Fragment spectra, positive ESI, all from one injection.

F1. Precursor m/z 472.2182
437.1776, 999 | 405.1519, 964 | 423.1662, 962 C21H27O9+ (loss of CH7NO) | 377.1603, 945 C20H25O7+ (loss of C2H9NO3) | 359.1495, 935 C20H23O6+ | 345.1340, 676 C19H21O6+ | 299.1285, 631 | 317.1391, 616 | 419.1622, 612 | 327.1230, 595 C19H19O5+ | 387.1396, 569 | 391.1797, 490 | 363.1445, 472 C19H23O7+ | 89.0599, 467 C4H9O2+ | 331.1548, 466 C19H23O5+ | 257.1174, 440 C16H17O3+ | 391.1317, 430 | 95.0493, 426 C6H7O+ | 229.1227, 414 C15H17O2+ | 215.1077, 409 C14H15O2+ | 285.1123, 409 | 271.1334, 393 | 303.1234, 391 | 99.0443, 390 C5H7O2+ | 109.0649, 380 C7H9O+ | 373.1271, 379 | 87.0443, 371 C4H7O2+ | 107.0858, 363 C8H11+
Result: Ion C22H34NO10+, likely [M+NH4]+ of C22H30O10; structure open. Retention 7.1 min.

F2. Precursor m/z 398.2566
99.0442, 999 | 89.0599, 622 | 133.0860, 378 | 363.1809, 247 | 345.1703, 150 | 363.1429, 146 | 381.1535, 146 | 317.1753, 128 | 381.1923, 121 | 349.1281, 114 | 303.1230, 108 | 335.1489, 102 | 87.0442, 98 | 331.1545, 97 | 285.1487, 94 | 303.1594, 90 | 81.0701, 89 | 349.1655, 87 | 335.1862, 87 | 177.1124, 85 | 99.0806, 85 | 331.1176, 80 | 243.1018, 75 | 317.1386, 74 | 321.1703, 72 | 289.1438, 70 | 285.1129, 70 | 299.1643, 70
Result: Small ions: 133.0860 C6H13O3+, 99.0806 C6H11O+, 99.0442 C5H7O2+, 89.0599 C4H9O2+, 87.0442 C4H7O2+, 81.0701 C6H9+. Often a marker: 133.0860 (polyethylene glycol unit), 89.0599 (polyethylene glycol unit); isomers are possible. No confident formula. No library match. Retention 7.1 min.

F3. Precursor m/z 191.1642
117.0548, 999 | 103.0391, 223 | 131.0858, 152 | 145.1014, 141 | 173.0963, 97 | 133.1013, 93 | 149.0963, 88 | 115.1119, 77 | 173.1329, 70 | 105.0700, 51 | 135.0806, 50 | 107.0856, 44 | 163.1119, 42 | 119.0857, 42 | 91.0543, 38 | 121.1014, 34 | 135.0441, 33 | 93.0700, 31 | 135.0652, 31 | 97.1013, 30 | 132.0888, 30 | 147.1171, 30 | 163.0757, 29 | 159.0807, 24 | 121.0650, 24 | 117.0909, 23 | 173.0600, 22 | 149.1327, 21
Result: Best ion formula, uncertain: C10H23O3+. A better scan would help confirm this. Some main peaks are unassigned, so the spectrum may be mixed. Retention 7.1 min.

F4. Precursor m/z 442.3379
117.0911, 999 C6H13O2+ | 175.1331, 425 C9H19O3+ | 233.1749, 158 C12H25O4+ | 425.3111, 135 C21H45O8+ (loss of NH3) | 99.0442, 134 C5H7O2+ | 115.0755, 118 C6H11O2+ | 89.0599, 61 C4H9O2+ (piece *COC(C)CO) | 251.1856, 54 C12H27O5+ | 99.0805, 51 C6H11O+ | 133.0861, 37 | 407.1652, 36 | 101.0962, 33 | 291.2168, 28 | 393.1537, 25 | 347.1487, 24 | 375.1436, 21
Result: Likely PPG (7), CC(O)COC(C)COC(C)COC(C)COC(C)COC(C)COC(C)CO (C21H44O8, [M+NH4]+). Retention 7.2 min.
Chance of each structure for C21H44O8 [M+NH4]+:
- PPG (7), CC(O)COC(C)COC(C)COC(C)COC(C)COC(C)COC(C)CO: 74%
- CC(O)COCC(C)OCC(C)OCC(C)OCC(C)OCC(C)OCC(C)O: 4%
- none of these: 22%

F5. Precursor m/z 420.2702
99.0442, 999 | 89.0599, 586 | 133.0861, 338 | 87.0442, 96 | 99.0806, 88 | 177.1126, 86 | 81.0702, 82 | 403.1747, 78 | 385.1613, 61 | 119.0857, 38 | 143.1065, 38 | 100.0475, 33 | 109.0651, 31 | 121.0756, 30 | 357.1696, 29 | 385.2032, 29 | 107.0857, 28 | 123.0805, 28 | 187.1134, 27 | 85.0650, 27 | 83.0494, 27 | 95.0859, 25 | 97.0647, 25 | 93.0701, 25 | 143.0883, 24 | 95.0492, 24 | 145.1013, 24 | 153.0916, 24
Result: Small ions: 133.0861 C6H13O3+, 99.0806 C6H11O+, 99.0442 C5H7O2+, 89.0599 C4H9O2+, 87.0442 C4H7O2+, 81.0702 C6H9+. Often a marker: 133.0861 (polyethylene glycol unit), 89.0599 (polyethylene glycol unit); isomers are possible. No confident formula. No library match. Retention 7.2 min.

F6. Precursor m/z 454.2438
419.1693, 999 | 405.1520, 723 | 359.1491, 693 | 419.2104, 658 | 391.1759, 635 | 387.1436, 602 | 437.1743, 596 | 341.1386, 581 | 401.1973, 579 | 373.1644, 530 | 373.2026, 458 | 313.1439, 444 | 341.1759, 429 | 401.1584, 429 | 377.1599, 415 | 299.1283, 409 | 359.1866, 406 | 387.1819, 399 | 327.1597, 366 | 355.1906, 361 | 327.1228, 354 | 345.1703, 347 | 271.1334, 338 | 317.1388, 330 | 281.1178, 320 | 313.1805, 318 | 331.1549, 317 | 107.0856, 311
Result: Ion C23H36NO8+, likely [M+NH4]+ of C23H32O8; structure open. Retention 7.2 min.

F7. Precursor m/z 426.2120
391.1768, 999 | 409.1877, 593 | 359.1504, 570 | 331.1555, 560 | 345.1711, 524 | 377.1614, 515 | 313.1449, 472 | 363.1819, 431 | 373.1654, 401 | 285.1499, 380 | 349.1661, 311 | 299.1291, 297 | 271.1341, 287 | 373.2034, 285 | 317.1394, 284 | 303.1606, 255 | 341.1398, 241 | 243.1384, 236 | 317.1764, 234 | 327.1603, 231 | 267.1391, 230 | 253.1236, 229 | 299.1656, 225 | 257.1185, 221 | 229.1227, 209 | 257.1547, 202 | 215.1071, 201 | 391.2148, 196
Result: Ion C21H32NO8+, likely [M+NH4]+ of C21H28O8; structure open. Retention 7.2 min.

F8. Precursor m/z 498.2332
463.1932, 999 | 385.1642, 804 C22H25O6+ | 431.1671, 766 | 403.1769, 639 | 445.1761, 583 | 449.1883, 582 | 325.1438, 536 | 481.2075, 534 C24H33O10+ (loss of NH3) | 109.0651, 496 C7H9O+ | 417.1945, 483 | 133.1011, 469 C10H13+ | 151.0754, 454 C9H11O2+ | 283.1335, 448 | 123.0807, 440 C8H11O+ | 371.1474, 434 | 83.0493, 431 C5H7O+ | 107.0856, 430 C8H11+ | 353.1388, 429 C21H21O5+ | 145.1013, 425 C11H13+ | 357.1711, 421 C21H25O5+ | 297.1488, 412 | 311.1281, 410 | 339.1598, 407 C21H23O4+ | 227.1082, 395 | 135.0804, 393 C9H11O+ | 343.1546, 392 | 165.0910, 389 C10H13O2+ | 413.1525, 381
Result: Ion C24H36NO10+, likely [M+NH4]+ of C24H32O10; structure open. Retention 7.2 min.

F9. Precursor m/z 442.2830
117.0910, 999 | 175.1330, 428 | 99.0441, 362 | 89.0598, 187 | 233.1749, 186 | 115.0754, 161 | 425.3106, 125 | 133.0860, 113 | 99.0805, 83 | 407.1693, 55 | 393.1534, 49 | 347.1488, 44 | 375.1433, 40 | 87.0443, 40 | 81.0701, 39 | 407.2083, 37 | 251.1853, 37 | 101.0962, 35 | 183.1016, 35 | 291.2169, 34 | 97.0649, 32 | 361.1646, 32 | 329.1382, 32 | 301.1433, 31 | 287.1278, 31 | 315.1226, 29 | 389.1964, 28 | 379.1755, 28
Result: Small ions: 133.0860 C6H13O3+, 117.0910 C6H13O2+, 115.0754 C6H11O2+, 99.0805 C6H11O+, 99.0441 C5H7O2+, 89.0598 C4H9O2+. Often a marker: 89.0598 (polyethylene glycol unit); isomers are possible. No confident formula. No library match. Retention 7.2 min.

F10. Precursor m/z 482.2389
217.1068, 999 C10H17O5+ | 187.0968, 933 C9H15O4+ | 155.0705, 930 C8H11O3+ | 111.0442, 547 C6H7O2+ | 173.0811, 433 C8H13O4+ | 447.2064, 382 | 161.0811, 323 C7H13O4+ | 249.1327, 304 C11H21O6+ | 143.0706, 304 C7H11O3+ | 115.0755, 280 C6H11O2+ | 429.1859, 276 | 387.1825, 264 | 129.0547, 243 C6H9O3+ | 415.1804, 239 | 433.1971, 226 | 401.1984, 224 | 369.1701, 219 C22H25O5+ | 261.1322, 216 | 83.0494, 201 C5H7O+ | 465.2241, 197 | 327.1595, 187 | 383.1861, 183 C23H27O5+ (loss of CH9NO4) | 419.2140, 182 | 447.1581, 177 | 433.1480, 176 | 281.1541, 169 | 135.0806, 167 C9H11O+ | 397.1644, 166 C23H25O6+ (loss of CH11NO3)
Result: Ion C24H36NO9+, likely [M+NH4]+ of C24H32O9; structure open. Retention 7.2 min.

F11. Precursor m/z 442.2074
117.0911, 999 C6H13O2+ | 99.0442, 651 C5H7O2+ | 175.1331, 451 C9H19O3+ | 89.0599, 288 C4H9O2+ | 233.1749, 177 C12H25O4+ | 133.0860, 176 C6H13O3+ | 115.0755, 169 C6H11O2+ | 425.3103, 132 | 393.1535, 125 | 407.1688, 118 | 347.1486, 103 C19H23O6+ (loss of C2H9NO3) | 99.0806, 100 C6H11O+ | 375.1431, 99 | 407.2081, 80 | 329.1382, 80 C19H21O5+ | 301.1433, 77 C18H21O4+ | 315.1225, 72 C18H19O5+ | 287.1276, 71 | 379.1749, 69 C20H27O7+ (loss of CH5NO2) | 333.1331, 69 C18H21O6+ | 361.1648, 67 C20H25O6+ (loss of CH7NO3) | 365.1592, 66 C19H25O7+ (loss of C2H7NO2) | 389.1580, 65 | 425.1797, 63 | 87.0442, 62 C4H7O2+ | 389.1966, 61 | 269.1171, 60 | 329.1749, 57 C20H25O4+
Result: Best ion formula, uncertain: C21H32NO9+. Retention 7.3 min.

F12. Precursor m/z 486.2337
99.0442, 999 C5H7O2+ | 89.0598, 504 C4H9O2+ | 133.0860, 317 C6H13O3+ | 419.1707, 166 C22H27O8+ (loss of CH9NO2) | 451.1999, 143 | 373.1649, 130 C21H25O6+ | 391.1788, 128 | 433.1804, 119 | 437.1882, 117 | 359.1492, 114 C20H23O6+ | 117.0911, 114 C6H13O2+ | 87.0442, 112 C4H7O2+ | 109.0649, 105 C7H9O+ | 81.0701, 99 C6H9+ | 103.0754, 99 C5H11O2+ | 167.1072, 92 C10H15O2+ | 341.1387, 91 C20H21O5+ | 99.0806, 91 C6H11O+ | 313.1436, 90 | 401.1559, 88 | 177.1124, 84 C8H17O4+ | 271.1331, 80 | 387.1411, 80 | 299.1280, 79 | 345.1706, 77 C20H25O5+ | 123.0805, 77 C8H11O+ | 377.1604, 76 C20H25O7+ | 285.1124, 76
Result: Ion C23H36NO10+, likely [M+NH4]+ of C23H32O10; structure open. Retention 7.3 min.

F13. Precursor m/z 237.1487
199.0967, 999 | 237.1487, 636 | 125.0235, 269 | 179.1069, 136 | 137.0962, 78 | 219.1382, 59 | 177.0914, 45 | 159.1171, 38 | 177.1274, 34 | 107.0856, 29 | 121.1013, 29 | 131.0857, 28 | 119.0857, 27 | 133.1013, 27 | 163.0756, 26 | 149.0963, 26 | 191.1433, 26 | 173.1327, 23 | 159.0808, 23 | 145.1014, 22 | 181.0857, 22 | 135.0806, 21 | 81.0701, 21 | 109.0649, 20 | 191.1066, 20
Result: Ion C14H21O3+, likely [M+H]+ of C14H20O3; structure open. Retention 7.4 min.

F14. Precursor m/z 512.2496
477.2164, 999 | 445.1906, 719 | 459.1987, 713 | 99.0443, 691 C5H7O2+ | 107.0856, 585 C8H11+ | 399.1835, 573 | 109.0649, 544 C7H9O+ | 89.0599, 529 C4H9O2+ | 463.2085, 526 | 95.0493, 495 C6H7O+ | 371.1857, 477 C22H27O5+ | 431.2121, 476 | 231.1012, 469 C14H15O3+ | 119.0859, 467 C9H11+ | 135.0806, 465 C9H11O+ | 417.1537, 464 C22H25O8+ (loss of C3H13NO2) | 123.0806, 462 C8H11O+ | 417.2002, 454 C19H31NO9+• | 133.1014, 452 C10H13+ | 385.1659, 447 C22H25O6+ | 427.1725, 445 | 93.0700, 437 C7H9+ | 121.1013, 415 C9H13+ | 159.0807, 407 C11H11O+ | 339.1604, 404 | 109.1015, 403 C8H13+ | 139.0754, 396 C8H11O2+ | 149.0964, 391 C10H13O+
Result: Best ion formula, uncertain: C25H38NO10+. A better scan would help confirm this. Retention 7.4 min.

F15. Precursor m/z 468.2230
433.1804, 999 | 373.1648, 687 C21H25O6+ (loss of C2H9NO3) | 419.1711, 605 C22H27O8+ (loss of CH7NO) | 401.1575, 566 | 355.1542, 531 C21H23O5+ | 451.1972, 513 C23H31O9+ (loss of NH3) | 327.1591, 510 C20H23O4+ | 415.2214, 478 C20H33NO8+• | 415.1652, 472 | 405.1917, 460 C22H29O7+ (loss of CH5NO2) | 295.1332, 439 | 433.2282, 424 | 391.1775, 399 | 387.1789, 395 | 355.1918, 386 C22H27O4+ | 313.1437, 377 | 309.1487, 372 C20H21O3+ | 109.0648, 369 C7H9O+ | 369.2083, 353 | 387.2242, 340 | 341.1752, 333 C21H25O4+ | 107.0857, 326 C8H11+ | 99.0443, 325 C5H7O2+ | 299.1283, 324 | 133.1013, 320 C10H13+ | 341.1382, 317 C20H21O5+ | 345.1703, 316 C20H25O5+ | 95.0493, 303 C6H7O+
Result: Ion formula C23H34NO9+; adduct and structure open. Retention 7.4 min.

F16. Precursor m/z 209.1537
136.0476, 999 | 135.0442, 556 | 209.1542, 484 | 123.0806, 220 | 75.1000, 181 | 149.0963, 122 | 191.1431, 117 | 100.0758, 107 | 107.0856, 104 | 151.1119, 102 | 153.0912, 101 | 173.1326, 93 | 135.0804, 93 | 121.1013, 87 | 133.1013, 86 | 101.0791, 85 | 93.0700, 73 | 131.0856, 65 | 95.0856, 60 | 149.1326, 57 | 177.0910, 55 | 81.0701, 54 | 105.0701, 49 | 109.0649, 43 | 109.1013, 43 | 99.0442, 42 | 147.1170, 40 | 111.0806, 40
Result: Ion C13H21O2+, likely [M+H]+ of C13H20O2; structure open. Retention 7.4 min.

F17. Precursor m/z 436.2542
201.1122, 999 C10H17O4+ | 129.0547, 620 C6H9O3+ | 147.0653, 550 C6H11O4+ | 111.0441, 390 C6H7O2+ | 101.0598, 243 C5H9O2+ | 183.1017, 164 C10H15O3+ | 329.1598, 122 | 401.2122, 58 | 83.0493, 45 C5H7O+ | 311.1492, 25 | 419.1604, 24 | 347.1703, 23 | 419.2188, 21
Result: Tentatively (AA-BD)2 linear, O=C(O)CCCCC(=O)OCCCCOC(=O)CCCCC(=O)OCCCCO (C20H34O9, [M+NH4]+). Retention 7.5 min.
Chance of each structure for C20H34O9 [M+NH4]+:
- (AA-BD)2 linear, O=C(O)CCCCC(=O)OCCCCOC(=O)CCCCC(=O)OCCCCO: 63%
- none of these: 37%

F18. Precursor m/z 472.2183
405.1515, 999 | 423.1635, 995 | 377.1599, 877 C20H25O7+ (loss of C2H9NO3) | 437.1737, 873 | 345.1336, 798 C19H21O6+ | 359.1489, 756 C20H23O6+ | 299.1282, 693 | 317.1386, 614 | 363.1441, 506 C19H23O7+ | 107.0856, 504 C8H11+ | 331.1545, 494 C19H23O5+ | 285.1122, 483 | 229.1226, 481 C15H17O2+ | 419.2145, 457 C19H33NO9+• | 327.1229, 453 C19H19O5+ | 257.1176, 450 C16H17O3+ | 359.1867, 444 C21H27O5+ | 109.0649, 429 C7H9O+ | 167.0704, 427 C9H11O3+ | 313.1440, 427 C19H21O4+ | 409.1888, 425 | 119.0856, 422 C9H11+ | 395.1702, 415 C20H27O8+ (loss of C2H7NO2) | 215.1067, 415 C14H15O2+ | 303.1232, 414 | 387.1850, 414 | 373.1275, 402 C20H21O7+ (loss of C2H13NO3) | 387.1378, 397
Result: Ion formula C22H34NO10+; adduct and structure open. Retention 7.5 min.

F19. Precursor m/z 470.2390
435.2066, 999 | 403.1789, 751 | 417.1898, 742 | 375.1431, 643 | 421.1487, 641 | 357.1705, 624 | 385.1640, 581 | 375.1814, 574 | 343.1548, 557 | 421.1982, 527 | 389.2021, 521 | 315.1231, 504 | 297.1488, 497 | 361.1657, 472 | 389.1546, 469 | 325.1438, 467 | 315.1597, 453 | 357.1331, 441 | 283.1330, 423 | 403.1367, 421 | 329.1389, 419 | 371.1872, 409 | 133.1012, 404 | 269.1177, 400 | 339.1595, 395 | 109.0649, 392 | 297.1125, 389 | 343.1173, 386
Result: Ion formula C23H36NO9+; adduct and structure open. Retention 7.5 min.

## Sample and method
Source given for the study: environmental samples
MS platform: Q Exactive
Study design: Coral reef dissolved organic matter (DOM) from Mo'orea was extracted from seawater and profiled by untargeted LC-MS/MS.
Material: seawater DOM (PPL extract)
Setting: coral reef, Mo'orea
Method: Q Exactive LC-MS/MS, PPL extract
Project: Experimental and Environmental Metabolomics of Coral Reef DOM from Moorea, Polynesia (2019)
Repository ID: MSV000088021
